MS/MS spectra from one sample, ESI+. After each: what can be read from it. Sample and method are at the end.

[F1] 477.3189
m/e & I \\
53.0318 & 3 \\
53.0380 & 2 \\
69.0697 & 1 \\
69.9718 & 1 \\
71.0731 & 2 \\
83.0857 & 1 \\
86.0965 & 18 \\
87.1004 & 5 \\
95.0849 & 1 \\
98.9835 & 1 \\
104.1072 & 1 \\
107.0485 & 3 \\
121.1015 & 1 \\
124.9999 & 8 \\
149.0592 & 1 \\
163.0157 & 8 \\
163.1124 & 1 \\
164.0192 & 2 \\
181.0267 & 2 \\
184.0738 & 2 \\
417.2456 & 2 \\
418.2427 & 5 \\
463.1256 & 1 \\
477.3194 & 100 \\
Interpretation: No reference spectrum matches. Formula: undetermined. Low-mass fragments fit 121.1015 C9H13+, 104.1072 C5H14NO+, 86.0965 C5H12N+, 83.0857 C6H11+, 69.0697 C5H9+. Elutes at 15.2 min. Energy setting: 32.

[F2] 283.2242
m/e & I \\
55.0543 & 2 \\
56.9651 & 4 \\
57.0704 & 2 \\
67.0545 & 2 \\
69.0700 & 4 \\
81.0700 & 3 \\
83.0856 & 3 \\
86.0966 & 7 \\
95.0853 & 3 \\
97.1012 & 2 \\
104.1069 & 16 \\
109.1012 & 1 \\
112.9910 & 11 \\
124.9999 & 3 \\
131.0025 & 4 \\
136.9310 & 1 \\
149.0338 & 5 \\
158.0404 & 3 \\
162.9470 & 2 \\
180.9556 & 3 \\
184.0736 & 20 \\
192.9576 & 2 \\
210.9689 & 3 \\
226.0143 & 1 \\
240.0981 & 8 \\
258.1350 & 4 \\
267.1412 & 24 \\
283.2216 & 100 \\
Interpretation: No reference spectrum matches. Formula: undetermined. Low-mass fragments fit 104.1069 C5H14NO+, 83.0856 C6H11+, 81.0700 C6H9+, 69.0700 C5H9+, 67.0545 C5H7+, 57.0704 C4H9+, 55.0543 C4H7+. The spectrum may be mixed. Elutes at 15.2 min. Energy setting: 32.

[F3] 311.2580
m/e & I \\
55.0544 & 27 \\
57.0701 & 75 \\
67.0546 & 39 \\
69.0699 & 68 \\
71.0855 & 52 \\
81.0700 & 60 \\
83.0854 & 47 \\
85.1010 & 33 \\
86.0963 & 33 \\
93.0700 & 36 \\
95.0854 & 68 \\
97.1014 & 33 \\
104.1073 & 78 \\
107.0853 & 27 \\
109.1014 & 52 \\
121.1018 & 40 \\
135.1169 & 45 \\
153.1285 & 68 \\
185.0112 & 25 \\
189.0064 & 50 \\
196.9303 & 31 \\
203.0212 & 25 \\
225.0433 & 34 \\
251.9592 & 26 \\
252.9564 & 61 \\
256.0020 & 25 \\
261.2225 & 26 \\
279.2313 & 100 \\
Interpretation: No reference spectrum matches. Formula: undetermined. Precursor loses CH4O to 279.2313. Low-mass fragments fit 135.1169 C10H15+, 121.1018 C9H13+, 109.1014 C8H13+, 107.0853 C8H11+, 104.1073 C5H14NO+, 97.1014 C7H13+, 95.0854 C7H11+, 93.0700 C7H9+, 86.0963 C5H12N+, 85.1010 C6H13+, 83.0854 C6H11+, 81.0700 C6H9+, 71.0855 C5H11+, 69.0699 C5H9+, 67.0546 C5H7+, 57.0701 C4H9+, 55.0544 C4H7+. The spectrum may be mixed. Elutes at 15.2 min. Energy setting: 32.

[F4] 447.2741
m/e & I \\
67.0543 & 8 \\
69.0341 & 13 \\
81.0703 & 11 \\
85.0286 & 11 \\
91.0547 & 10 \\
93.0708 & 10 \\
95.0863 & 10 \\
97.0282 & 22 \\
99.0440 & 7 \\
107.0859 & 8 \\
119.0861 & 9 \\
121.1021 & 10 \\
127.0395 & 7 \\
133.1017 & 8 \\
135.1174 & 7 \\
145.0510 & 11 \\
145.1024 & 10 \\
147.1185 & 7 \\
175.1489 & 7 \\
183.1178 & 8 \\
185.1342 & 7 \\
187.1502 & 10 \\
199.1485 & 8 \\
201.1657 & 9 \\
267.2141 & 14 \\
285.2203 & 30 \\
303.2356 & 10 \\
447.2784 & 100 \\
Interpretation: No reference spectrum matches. Formula: undetermined. Precursor loses C6H10O5 to 285.2203. Low-mass fragments fit 145.0510 C7H5N4+, 135.1174 C10H15+, 133.1017 C10H13+, 127.0395 C6H7O3+, 119.0861 C9H11+, 107.0859 C8H11+, 99.0440 C5H7O2+, 97.0282 C5H5O2+, 91.0547 C7H7+, 85.0286 C4H5O2+, 81.0703 C6H9+, 69.0341 C4H5O+, 67.0543 C5H7+. Elutes at 15.2 min. Energy setting: 32.

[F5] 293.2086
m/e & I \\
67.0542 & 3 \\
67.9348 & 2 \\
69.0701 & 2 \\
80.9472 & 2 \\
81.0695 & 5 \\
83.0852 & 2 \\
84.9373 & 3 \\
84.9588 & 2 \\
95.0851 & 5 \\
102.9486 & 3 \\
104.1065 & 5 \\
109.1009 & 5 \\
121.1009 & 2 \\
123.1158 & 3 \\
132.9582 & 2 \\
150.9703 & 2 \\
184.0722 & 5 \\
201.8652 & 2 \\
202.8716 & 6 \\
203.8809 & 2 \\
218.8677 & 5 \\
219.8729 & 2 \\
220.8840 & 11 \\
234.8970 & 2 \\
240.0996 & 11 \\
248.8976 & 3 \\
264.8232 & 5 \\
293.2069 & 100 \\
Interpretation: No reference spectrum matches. Formula: undetermined. Low-mass fragments fit 109.1009 C8H13+, 95.0851 C7H11+, 83.0852 C6H11+, 81.0695 C6H9+, 69.0701 C5H9+, 67.0542 C5H7+. Elutes at 15.2 min. Energy setting: 32.

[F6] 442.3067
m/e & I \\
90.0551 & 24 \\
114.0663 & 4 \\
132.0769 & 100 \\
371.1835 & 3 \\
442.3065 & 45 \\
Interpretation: Tentative composition C26H40N3O3+. (p = 0.66). Elutes at 15.2 min. Energy setting: 32.
Peak formulas, by exact mass: 90.0551 C3H8NO2+ | 132.0769 C4H10N3O2+ | 442.3065 C26H40N3O3+ precursor

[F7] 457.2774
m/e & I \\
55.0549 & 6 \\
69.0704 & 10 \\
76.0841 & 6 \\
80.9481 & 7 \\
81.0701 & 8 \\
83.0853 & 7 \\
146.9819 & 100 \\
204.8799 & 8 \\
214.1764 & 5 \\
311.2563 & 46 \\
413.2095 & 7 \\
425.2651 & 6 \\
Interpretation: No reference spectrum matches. Formula: undetermined. Low-mass fragments fit 83.0853 C6H11+, 81.0701 C6H9+, 69.0704 C5H9+. Elutes at 15.2 min. Energy setting: 32.

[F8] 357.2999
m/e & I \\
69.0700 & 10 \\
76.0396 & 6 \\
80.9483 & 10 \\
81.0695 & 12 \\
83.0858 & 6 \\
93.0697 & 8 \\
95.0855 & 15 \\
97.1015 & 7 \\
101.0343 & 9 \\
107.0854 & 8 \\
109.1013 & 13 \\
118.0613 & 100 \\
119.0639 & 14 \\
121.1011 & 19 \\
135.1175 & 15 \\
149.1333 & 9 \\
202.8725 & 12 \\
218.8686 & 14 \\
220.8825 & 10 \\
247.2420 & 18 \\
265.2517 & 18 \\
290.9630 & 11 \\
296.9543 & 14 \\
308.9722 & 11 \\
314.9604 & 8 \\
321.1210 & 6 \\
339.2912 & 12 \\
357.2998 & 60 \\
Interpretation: Ion formula C21H41O4+; adduct and structure open. Elutes at 15.2 min. Energy setting: 32.

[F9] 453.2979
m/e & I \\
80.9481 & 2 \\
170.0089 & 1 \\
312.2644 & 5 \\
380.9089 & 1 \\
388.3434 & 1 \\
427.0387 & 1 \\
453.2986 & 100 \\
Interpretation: Ion formula C27H42NaO4+; adduct and structure open. Another ion of the same compound would help confirm this. Elutes at 15.2 min. Energy setting: 32.

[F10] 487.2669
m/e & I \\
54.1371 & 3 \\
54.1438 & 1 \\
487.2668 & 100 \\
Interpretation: Tentative composition C26H40NaO7+. A better scan would help confirm this. Elutes at 15.2 min. Energy setting: 32.

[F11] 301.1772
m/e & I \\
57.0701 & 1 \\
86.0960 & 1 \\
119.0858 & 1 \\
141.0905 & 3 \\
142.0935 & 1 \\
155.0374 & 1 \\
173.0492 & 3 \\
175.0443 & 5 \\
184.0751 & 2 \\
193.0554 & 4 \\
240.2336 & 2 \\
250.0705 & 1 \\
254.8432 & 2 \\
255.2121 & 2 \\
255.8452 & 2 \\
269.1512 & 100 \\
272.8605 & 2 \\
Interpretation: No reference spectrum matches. Formula: undetermined. Precursor loses CH4O to 269.1512. The spectrum may be mixed. Elutes at 15.2 min. Energy setting: 32.

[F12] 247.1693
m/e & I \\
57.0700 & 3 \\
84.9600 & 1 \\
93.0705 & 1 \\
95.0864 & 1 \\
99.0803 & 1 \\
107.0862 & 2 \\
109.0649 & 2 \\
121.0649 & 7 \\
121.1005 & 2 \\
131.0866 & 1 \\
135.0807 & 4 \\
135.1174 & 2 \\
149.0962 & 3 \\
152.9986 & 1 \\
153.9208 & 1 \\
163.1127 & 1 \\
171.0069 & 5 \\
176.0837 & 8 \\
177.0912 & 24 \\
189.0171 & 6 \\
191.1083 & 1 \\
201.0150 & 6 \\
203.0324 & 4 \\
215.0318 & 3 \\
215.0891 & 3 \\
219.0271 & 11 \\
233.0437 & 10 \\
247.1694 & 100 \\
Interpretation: Tentative composition C16H23O2+. (p = 0.53). Elutes at 15.2 min. Energy setting: 32.
Peak formulas, by exact mass: 57.0700 C4H9+ | 93.0705 C7H9+ | 95.0864 C7H11+ | 99.0803 C6H11O+ | 107.0862 C8H11+ | 109.0649 C7H9O+ | 121.0649 C8H9O+ | 121.1005 C9H13+ | 131.0866 C10H11+ | 135.0807 C9H11O+ | 135.1174 C10H15+ | 149.0962 C10H13O+ loss of C6H10O | 163.1127 C11H15O+ loss of C5H8O | 176.0837 C11H12O2+• | 177.0912 C11H13O2+ loss of C5H10 | 247.1694 C16H23O2+ precursor

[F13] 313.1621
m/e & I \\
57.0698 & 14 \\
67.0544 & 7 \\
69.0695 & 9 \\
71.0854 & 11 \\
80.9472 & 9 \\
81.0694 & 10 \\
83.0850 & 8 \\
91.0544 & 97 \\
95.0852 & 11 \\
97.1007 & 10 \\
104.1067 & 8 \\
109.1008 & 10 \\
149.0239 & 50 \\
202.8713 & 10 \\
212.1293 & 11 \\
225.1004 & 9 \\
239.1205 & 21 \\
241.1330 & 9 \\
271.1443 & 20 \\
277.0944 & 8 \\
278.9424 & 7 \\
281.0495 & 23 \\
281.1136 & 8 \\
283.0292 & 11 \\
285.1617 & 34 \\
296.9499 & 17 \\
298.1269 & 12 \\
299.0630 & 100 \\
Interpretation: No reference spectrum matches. Formula: undetermined. Low-mass fragments fit 109.1008 C8H13+, 104.1067 C5H14NO+, 95.0852 C7H11+, 91.0544 C7H7+, 81.0694 C6H9+, 71.0854 C5H11+, 69.0695 C5H9+, 67.0544 C5H7+, 57.0698 C4H9+. The spectrum may be mixed. Elutes at 15.2 min. Energy setting: 32.

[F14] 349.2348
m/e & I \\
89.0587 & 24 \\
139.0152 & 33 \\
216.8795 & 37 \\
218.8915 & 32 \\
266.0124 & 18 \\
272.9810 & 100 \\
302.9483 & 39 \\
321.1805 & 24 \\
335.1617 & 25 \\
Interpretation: Tentative composition C19H34NaO4+. Another ion of the same compound would help confirm this. The spectrum may be mixed. Elutes at 15.2 min. Energy setting: 32.

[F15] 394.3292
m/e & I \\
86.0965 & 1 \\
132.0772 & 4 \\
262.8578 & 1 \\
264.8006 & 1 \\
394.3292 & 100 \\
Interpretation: Ion formula C22H45NNaO3+; adduct and structure open. Another ion of the same compound would help confirm this. Elutes at 15.3 min. Energy setting: 32.

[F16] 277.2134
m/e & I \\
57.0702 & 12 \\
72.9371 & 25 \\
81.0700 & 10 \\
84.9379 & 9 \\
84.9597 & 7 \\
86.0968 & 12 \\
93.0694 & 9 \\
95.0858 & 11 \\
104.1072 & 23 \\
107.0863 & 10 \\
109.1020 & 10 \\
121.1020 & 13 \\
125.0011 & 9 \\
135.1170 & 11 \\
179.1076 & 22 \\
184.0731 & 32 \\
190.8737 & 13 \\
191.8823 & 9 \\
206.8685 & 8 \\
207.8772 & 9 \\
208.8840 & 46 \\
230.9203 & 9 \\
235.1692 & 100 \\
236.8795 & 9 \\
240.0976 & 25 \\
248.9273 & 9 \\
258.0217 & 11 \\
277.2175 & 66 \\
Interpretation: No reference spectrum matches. Formula: undetermined. Low-mass fragments fit 104.1072 C5H14NO+, 95.0858 C7H11+, 86.0968 C5H12N+, 81.0700 C6H9+, 57.0702 C4H9+. The spectrum may be mixed. Elutes at 15.3 min. Energy setting: 32.

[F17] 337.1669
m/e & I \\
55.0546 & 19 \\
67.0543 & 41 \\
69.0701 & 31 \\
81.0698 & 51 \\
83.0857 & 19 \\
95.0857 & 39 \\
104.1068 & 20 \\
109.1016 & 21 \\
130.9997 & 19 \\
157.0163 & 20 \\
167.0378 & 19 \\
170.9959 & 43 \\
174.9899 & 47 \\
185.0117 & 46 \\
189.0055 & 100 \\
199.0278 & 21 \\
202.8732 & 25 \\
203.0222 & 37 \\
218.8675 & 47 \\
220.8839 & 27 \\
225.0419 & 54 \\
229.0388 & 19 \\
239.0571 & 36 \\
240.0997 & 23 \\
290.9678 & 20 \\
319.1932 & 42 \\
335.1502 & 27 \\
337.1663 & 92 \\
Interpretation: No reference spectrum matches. Formula: undetermined. Low-mass fragments fit 109.1016 C8H13+, 104.1068 C5H14NO+, 95.0857 C7H11+, 83.0857 C6H11+, 81.0698 C6H9+, 69.0701 C5H9+, 67.0543 C5H7+, 55.0546 C4H7+. The spectrum may be mixed. Elutes at 15.3 min. Energy setting: 32.

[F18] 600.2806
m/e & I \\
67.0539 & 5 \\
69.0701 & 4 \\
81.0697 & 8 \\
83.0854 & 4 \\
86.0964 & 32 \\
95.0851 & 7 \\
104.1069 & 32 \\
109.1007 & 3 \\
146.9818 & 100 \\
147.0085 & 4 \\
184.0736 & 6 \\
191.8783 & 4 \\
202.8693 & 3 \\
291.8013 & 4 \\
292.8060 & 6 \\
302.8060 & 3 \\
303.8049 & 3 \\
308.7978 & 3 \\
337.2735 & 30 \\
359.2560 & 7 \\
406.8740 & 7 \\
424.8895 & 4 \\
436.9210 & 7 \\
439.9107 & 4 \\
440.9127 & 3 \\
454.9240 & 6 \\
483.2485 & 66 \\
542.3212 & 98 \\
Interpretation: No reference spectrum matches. Formula: undetermined. Low-mass fragments fit 104.1069 C5H14NO+, 95.0851 C7H11+, 86.0964 C5H12N+, 81.0697 C6H9+, 67.0539 C5H7+. Elutes at 15.3 min. Energy setting: 32.

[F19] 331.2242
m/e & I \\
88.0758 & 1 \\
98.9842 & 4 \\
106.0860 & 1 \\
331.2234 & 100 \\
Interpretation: Tentative composition C19H32NaO3+. Another ion of the same compound would help confirm this. (p = 0.62). Elutes at 15.3 min. Energy setting: 32.

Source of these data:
Organism or sample type: Homo sapiens
Mass spectrometer: Thermo Q Exactive HF-X Orbitrap
Sample metadata: run type: standard; material: NIST SRM 1950 blood plasma; chromatography: Reversed phase; Acquity UPLC HSS T3 C18 (100 x 2.1mm, 1.8um)
Data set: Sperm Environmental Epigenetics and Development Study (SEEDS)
